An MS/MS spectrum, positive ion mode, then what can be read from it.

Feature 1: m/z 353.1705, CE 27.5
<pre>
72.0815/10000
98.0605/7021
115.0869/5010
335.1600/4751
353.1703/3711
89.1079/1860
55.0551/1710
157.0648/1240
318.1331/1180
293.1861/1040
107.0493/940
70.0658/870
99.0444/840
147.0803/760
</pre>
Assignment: Best ion formula, uncertain: C17H25N2O6+. Confidence 0.81.
Peaks:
  353.1703 = precursor
  335.1600 = C17H23N2O5+ (H2O lost)
  318.1331 = C17H20NO5+ (H2O + NH3 lost)
  157.0648 = C11H9O+
  147.0803 = C10H11O+
  115.0869 = C5H11N2O+
  107.0493 = C7H7O+
  99.0444 = C5H7O2+
  98.0605 = C5H8NO+
  89.1079 = C4H13N2+
  72.0815 = C4H10N+
  70.0658 = C4H8N+
  55.0551 = C4H7+

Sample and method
Source given for the study: Ormosia hosiei
MS platform: Q Exactive
Title: Reference metabolome of Ormosia hosiei, several tissues, redundant spectra removed
